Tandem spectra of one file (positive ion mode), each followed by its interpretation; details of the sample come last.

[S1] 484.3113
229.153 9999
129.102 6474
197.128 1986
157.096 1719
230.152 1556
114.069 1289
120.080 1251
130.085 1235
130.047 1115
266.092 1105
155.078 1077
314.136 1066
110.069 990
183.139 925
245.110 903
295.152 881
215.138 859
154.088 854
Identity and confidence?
By mass alone: 129.102 C6H13N2O+, 120.080 C8H10N+. Elutes at 195 s.

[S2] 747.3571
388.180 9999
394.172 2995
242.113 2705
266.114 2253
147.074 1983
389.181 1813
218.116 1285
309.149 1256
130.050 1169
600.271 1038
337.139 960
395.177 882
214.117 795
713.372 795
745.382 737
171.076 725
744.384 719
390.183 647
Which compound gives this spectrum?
By mass alone: 147.074 C5H11N2O3+. Tentative formulas, best first: C41H55N4O5S2+ (score 0.13, explains 93%). Elutes at 196 s.

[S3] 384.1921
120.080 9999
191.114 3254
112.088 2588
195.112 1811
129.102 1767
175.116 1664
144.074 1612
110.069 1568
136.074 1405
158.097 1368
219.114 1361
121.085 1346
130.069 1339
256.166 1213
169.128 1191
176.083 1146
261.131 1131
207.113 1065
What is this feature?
By mass alone: 158.097 C11H12N+, 144.074 C5H10N3O2+, 120.080 C8H10N+. Possible markers: 120.080 (phenylalanine immonium). Tentative formulas, best first: C18H30N3O4S+ (score 0.11, explains 86%). Elutes at 200 s.

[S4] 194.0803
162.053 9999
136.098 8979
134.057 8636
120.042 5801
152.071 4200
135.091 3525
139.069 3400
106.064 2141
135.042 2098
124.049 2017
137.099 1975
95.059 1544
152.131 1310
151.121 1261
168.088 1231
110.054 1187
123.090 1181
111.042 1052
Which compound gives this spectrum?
Likely formula C10H11NO3 ([M+H]+, ion C10H12NO3+). Elutes at 204 s.

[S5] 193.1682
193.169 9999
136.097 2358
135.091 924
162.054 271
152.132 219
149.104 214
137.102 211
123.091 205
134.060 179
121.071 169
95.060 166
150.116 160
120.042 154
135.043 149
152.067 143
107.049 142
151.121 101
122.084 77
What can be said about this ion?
Likely formula C12H20N2 ([M+H]+, ion C12H21N2+). This scan alone may not settle the call. Elutes at 206 s.
Annotated peaks: 193.169: C12H21N2+ (precursor) | 151.121: C9H15N2+ | 135.091: C8H11N2+ | 123.091: C7H11N2+ | 95.060: C5H7N2+
Ranked candidates for C12H20N2 [M+H]+: 10% 2,3,5-Trimethyl-6-(2-methylbutyl)pyrazine, CCC(C)Cc1nc(C)c(C)nc1C | 4% Pyrazine, trimethyl(3-methylbutyl)-, Cc1nc(C)c(CCC(C)C)nc1C | 86% something else

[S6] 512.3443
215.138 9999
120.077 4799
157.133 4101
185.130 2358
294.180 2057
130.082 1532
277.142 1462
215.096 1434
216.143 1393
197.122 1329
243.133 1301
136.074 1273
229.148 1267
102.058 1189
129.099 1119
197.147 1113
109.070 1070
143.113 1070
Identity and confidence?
By mass alone: 157.133 C8H17N2O+. Elutes at 209 s.

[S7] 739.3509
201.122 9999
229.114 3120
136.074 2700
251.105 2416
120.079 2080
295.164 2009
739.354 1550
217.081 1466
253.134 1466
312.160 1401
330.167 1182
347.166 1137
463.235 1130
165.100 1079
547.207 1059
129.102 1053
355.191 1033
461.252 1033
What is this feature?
Likely formula C33H50N6O13 ([M+H]+, ion C33H51N6O13+). This scan alone may not settle the call. Elutes at 213 s.
Annotated peaks: 739.354: C33H51N6O13+ (precursor) | 253.134: C16H17N2O+ | 251.105: C17H15O2+ | 229.114: C5H17N4O6+ | 201.122: C9H17N2O3+ | 136.074: C8H10NO+ | 129.102: C6H13N2O+ | 120.079: C8H10N+

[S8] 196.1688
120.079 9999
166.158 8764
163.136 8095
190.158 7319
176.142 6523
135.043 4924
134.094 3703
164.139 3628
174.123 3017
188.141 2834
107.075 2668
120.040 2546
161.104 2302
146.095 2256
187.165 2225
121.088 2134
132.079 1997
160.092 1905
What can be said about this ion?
Likely formula C12H21NO ([M+H]+, ion C12H22NO+). Much of the strong signal is not assigned to this ion. Elutes at 219 s.

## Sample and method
Source given for the study: animalia
Instrument: maXis
Preparation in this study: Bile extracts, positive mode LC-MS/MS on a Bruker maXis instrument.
Method: positive mode LC-MS/MS, maXis
Material: intestine
Dataset: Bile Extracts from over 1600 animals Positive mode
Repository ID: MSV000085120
